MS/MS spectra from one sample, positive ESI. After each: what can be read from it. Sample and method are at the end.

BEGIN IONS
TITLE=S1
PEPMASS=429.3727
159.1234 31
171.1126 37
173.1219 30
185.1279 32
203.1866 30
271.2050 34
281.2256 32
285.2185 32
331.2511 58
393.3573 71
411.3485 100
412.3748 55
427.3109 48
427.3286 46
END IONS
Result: Tentative composition C29H49O2+. This scan alone may not settle the call. Much of the strong signal is not assigned to this ion. It comes off at 452 s.

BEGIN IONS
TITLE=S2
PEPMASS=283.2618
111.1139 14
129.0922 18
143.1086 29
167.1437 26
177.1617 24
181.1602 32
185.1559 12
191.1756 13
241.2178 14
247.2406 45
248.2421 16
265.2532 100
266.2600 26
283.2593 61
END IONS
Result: Mass differences fit H2O to 265.2532, 2 H2O to 247.2406, C3H6 to 241.2178. Candidate ion formulas, none certain: C18H35O2+, score 0.90. The first would be C18H34O2 as [M+H]+. Assuming C18H35O2+: peaks explained: 265.2532 C18H33O+, 247.2406 C18H31+, 241.2178 C15H29O2+, 181.1602 C12H21O+, 167.1437 C11H19O+, 129.0922 C7H13O2+. It comes off at 461 s.

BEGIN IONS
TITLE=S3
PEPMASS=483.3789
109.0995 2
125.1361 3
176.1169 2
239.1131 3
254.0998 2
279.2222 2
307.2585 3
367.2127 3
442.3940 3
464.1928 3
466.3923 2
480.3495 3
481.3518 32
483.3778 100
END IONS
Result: Tentative composition C30H52NaO3+. Another ion of the same compound would help confirm this. It comes off at 465 s.

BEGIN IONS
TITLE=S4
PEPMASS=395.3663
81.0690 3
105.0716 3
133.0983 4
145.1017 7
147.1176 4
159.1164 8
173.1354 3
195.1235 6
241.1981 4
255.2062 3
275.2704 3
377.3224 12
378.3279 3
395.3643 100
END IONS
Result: Tentative composition C29H47+. This scan alone may not settle the call. It comes off at 419 s.

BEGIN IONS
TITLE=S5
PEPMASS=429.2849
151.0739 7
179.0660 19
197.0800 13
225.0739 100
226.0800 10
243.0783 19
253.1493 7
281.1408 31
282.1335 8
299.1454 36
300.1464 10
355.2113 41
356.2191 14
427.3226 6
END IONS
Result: Likely formula C23H40O7 ([M+H]+, ion C23H41O7+). It comes off at 425 s.
Peaks: 151.0739 = C9H11O2+ | 197.0800 = C10H13O4+ | 225.0739 = C11H13O5+ | 299.1454 = C15H23O6+ (loss of C8H18O) | 355.2113 = C19H31O6+ (loss of C4H10O)

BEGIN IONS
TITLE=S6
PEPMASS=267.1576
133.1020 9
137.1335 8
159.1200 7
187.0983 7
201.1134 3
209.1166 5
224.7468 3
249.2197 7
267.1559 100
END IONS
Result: Tentative composition C15H23O4+. It comes off at 433 s.
Peaks: 133.1020 = C10H13+ (loss of C5H10O4) | 137.1335 = C10H17+ (loss of C5H6O4) | 187.0983 = C9H15O4+ (loss of C6H8) | 201.1134 = C10H17O4+ (loss of C5H6) | 209.1166 = C12H17O3+ (loss of C3H6O) | 267.1559 = C15H23O4+ (precursor)

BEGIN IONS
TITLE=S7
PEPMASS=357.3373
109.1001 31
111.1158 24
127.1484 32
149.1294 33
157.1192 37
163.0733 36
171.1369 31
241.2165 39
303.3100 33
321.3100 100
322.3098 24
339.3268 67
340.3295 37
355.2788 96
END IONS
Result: Tentative composition C22H45O3+. This scan alone may not settle the call. Much of the strong signal is not assigned to this ion. It comes off at 456 s.

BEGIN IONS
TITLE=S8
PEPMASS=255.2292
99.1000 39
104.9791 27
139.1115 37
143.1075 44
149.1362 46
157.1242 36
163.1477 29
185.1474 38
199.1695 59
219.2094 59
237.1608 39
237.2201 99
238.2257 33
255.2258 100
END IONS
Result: Mass differences fit H2O to 237.2201, 2 H2O to 219.2094. It comes off at 427 s.

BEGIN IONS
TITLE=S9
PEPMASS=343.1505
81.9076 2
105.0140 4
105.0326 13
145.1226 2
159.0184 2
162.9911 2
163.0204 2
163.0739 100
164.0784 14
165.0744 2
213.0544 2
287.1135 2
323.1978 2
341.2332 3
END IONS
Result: [M+H]+ of C20H22O5; probably Di(propylene glycol) dibenzoate, CC(COCC(C)OC(=O)c1ccccc1)OC(=O)c1ccccc1 or a near isomer. This scan alone may not settle the call. It comes off at 421 s.
Structure candidates for C20H22O5 [M+H]+, most likely first: 0.39 Di(propylene glycol) dibenzoate, CC(COCC(C)OC(=O)c1ccccc1)OC(=O)c1ccccc1 | 0.09 2-(2-benzoyloxypropoxy)propyl benzoate, CC(COC(=O)c1ccccc1)OCC(C)OC(=O)c1ccccc1 | 0.08 3-(3-benzoyloxypropoxy)propyl benzoate, O=C(OCCCOCCCOC(=O)c1ccccc1)c1ccccc1 | 0.07 2-(1-benzoyloxypropan-2-yloxy)propyl benzoate, CC(COC(=O)c1ccccc1)OC(C)COC(=O)c1ccccc1 | 0.37 none of these
Peaks: 105.0326 = C7H5O+ | 163.0739 = C10H11O2+ (loss of C10H12O3)

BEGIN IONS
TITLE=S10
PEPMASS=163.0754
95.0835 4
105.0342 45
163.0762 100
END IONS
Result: Composition C10H11O2+; not identified further. This scan alone may not settle the call. It comes off at 417 s.
Structure candidates for C10H10O2 [M+H]+, most likely first: 0.26 Benzoylacetone, CC(=O)CC(=O)c1ccccc1 | 0.19 Allyl benzoate, C=CCOC(=O)c1ccccc1 | 0.55 none of these
Peaks: 105.0342 = C7H5O+ (loss of C3H6O) | 163.0762 = C10H11O2+ (precursor)

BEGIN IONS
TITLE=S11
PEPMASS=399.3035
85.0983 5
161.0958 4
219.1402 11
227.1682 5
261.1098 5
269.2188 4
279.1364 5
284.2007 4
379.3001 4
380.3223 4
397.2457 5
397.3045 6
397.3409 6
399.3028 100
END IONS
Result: Mass differences fit HF to 379.3001. It comes off at 435 s.

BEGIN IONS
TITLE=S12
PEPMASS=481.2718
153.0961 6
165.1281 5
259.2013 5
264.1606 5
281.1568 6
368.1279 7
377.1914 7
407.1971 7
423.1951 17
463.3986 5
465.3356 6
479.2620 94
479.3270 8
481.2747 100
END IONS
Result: Tentative composition C24H42NaO8+. Another ion of the same compound would help confirm this. It comes off at 449 s.

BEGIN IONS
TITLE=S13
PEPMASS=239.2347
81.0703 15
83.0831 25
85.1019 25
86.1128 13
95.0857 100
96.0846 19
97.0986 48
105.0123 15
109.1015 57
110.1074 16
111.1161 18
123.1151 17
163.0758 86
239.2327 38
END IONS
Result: Composition C16H31O+; not identified further. This scan alone may not settle the call. It comes off at 457 s.

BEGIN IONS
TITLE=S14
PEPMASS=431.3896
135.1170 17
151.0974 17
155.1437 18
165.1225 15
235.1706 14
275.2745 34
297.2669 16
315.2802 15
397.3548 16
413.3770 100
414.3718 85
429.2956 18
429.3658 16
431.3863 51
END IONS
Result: Tentative composition C29H51O2+. This scan alone may not settle the call. Much of the strong signal is not assigned to this ion. It comes off at 472 s.

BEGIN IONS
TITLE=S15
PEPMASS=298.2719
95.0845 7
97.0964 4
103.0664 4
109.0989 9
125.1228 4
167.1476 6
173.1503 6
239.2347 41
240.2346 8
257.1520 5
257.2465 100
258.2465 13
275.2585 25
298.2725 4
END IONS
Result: Composition C18H36NO2+; not identified further. This scan alone may not settle the call. It comes off at 455 s.
Peaks: 95.0845 = C7H11+ | 239.2347 = C16H31O+ (loss of C2H5NO) | 240.2346 = C15H30NO+ (loss of C3H6O) | 257.2465 = C16H33O2+ (loss of C2H3N) | 298.2725 = C18H36NO2+ (precursor)

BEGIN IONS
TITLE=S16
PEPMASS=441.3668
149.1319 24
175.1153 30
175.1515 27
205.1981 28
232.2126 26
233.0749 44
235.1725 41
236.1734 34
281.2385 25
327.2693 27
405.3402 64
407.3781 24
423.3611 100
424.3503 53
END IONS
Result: Tentative composition C30H49O2+. This scan alone may not settle the call. Much of the strong signal is not assigned to this ion. It comes off at 452 s.

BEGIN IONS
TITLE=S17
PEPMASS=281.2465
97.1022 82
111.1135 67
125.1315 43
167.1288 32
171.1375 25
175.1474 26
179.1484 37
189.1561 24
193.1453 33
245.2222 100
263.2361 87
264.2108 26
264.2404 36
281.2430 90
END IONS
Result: Mass differences fit H2O to 263.2361. Small ions: 125.1315 C9H17+, 97.1022 C7H13+. It comes off at 437 s.

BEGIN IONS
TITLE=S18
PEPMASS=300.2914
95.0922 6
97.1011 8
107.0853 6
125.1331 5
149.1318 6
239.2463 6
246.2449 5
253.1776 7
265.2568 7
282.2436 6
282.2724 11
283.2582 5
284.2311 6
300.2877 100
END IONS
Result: Tentative composition C18H38NO2+. This scan alone may not settle the call. It comes off at 431 s.

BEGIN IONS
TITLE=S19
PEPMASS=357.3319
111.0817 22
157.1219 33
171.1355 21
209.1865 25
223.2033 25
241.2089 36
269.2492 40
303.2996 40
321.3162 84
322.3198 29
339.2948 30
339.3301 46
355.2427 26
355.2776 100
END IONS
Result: Tentative composition C22H45O3+. This scan alone may not settle the call. Much of the strong signal is not assigned to this ion. It comes off at 458 s.

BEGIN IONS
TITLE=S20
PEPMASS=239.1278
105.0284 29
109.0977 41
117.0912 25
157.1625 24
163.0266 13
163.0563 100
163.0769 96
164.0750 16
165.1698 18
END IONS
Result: Composition C13H19O4+; not identified further. This scan alone may not settle the call. Much of the strong signal is not assigned to this ion. It comes off at 464 s.

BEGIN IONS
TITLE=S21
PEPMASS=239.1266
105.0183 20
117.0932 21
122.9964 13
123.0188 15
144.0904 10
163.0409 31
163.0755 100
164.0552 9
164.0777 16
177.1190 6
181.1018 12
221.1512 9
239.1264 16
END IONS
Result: Likely formula C13H18O4 ([M+H]+, ion C13H19O4+). This scan alone may not settle the call. It comes off at 424 s.
Structure candidates for C13H18O4 [M+H]+, most likely first: 0.30 1-(2-hydroxypropoxy)propan-2-yl benzoate, CC(O)COCC(C)OC(=O)c1ccccc1 | 0.11 3-(3-hydroxypropoxy)propyl benzoate, O=C(OCCCOCCCO)c1ccccc1 | 0.05 2-(2-hydroxypropoxy)propyl benzoate, CC(O)COC(C)COC(=O)c1ccccc1 | 0.05 1-(1-hydroxypropan-2-yloxy)propan-2-yl benzoate, CC(CO)OCC(C)OC(=O)c1ccccc1 | 0.03 2-(1-hydroxypropan-2-yloxy)propyl benzoate, CC(CO)OC(C)COC(=O)c1ccccc1 | 0.46 none of these
Peaks: 105.0183 = C3H5O4+ (loss of C10H14) | 163.0755 = C10H11O2+ (loss of C3H8O2) | 239.1264 = C13H19O4+ (precursor)

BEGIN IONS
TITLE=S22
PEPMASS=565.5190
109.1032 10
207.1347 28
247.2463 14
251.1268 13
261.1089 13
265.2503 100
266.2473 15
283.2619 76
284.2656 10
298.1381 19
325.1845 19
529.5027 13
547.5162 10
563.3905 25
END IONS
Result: Tentative composition C36H69O4+. Class: Fatty Acyls. It comes off at 464 s.
Peaks: 265.2503 = C18H33O+ | 283.2619 = C18H35O2+ | 529.5027 = C36H65O2+ (loss of 2 H2O)

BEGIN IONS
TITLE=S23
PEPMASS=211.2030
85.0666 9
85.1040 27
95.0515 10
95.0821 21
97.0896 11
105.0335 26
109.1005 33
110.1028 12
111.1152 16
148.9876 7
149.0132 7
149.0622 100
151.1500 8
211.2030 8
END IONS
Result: Composition C14H27O+; not identified further. This scan alone may not settle the call. Much of the strong signal is not assigned to this ion. It comes off at 417 s.

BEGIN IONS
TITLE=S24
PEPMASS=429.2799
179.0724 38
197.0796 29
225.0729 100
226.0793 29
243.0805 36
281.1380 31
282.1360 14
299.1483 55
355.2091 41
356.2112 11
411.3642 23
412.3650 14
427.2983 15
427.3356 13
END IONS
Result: Composition C23H41O7+; not identified further. This scan alone may not settle the call. Much of the strong signal is not assigned to this ion. It comes off at 426 s.

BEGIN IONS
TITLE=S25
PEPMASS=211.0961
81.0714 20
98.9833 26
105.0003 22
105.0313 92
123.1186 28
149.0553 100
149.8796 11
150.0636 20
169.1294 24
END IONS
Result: Likely formula C11H14O4 ([M+H]+, ion C11H15O4+). Much of the strong signal is not assigned to this ion. It comes off at 421 s.

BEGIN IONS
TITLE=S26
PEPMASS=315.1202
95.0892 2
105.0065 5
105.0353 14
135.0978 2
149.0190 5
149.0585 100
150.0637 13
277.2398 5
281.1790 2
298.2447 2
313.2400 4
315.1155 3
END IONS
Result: [M+H]+ of C18H18O5, probably Diethylene glycol dibenzoate, O=C(OCCOCCOC(=O)c1ccccc1)c1ccccc1. This scan alone may not settle the call. It comes off at 424 s.
Structure candidates for C18H18O5 [M+H]+, most likely first: 0.87 Diethylene glycol dibenzoate, O=C(OCCOCCOC(=O)c1ccccc1)c1ccccc1 | 0.13 none of these
Peaks: 105.0353 = C7H5O+ benzoyl | 149.0585 = C9H9O2+ (loss of C9H10O3)

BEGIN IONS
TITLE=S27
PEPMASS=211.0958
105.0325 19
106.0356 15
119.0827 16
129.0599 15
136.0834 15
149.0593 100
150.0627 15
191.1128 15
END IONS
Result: [M+H]+ of C11H14O4, probably 2-(2-Hydroxyethoxy)ethyl benzoate, O=C(OCCOCCO)c1ccccc1. This scan alone may not settle the call. It comes off at 451 s.
Structure candidates for C11H14O4 [M+H]+, most likely first: 0.77 2-(2-Hydroxyethoxy)ethyl benzoate, O=C(OCCOCCO)c1ccccc1 | 0.23 none of these
Peaks: 105.0325 = C7H5O+ benzoyl | 149.0593 = C9H9O2+ (loss of C2H6O2)

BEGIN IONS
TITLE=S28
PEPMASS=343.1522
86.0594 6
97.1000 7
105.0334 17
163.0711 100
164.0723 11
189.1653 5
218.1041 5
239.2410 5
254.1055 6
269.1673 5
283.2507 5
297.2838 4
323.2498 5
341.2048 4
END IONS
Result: Composition C20H23O5+; not identified further. This scan alone may not settle the call. Much of the strong signal is not assigned to this ion. It comes off at 459 s.

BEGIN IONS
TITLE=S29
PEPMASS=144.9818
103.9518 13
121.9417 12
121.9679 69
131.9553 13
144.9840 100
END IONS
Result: Composition C5H2N2NaS+; not identified further. This scan alone may not settle the call. It comes off at 471 s.

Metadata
Source given for the study: environmental samples
Mass spectrometer: maXis
Sample: setting: temperate forest facility; material: soil swab near human cadaver; treatment: cadaver decomposition; method: reverse phase C18, positive ESI, maXis II
Data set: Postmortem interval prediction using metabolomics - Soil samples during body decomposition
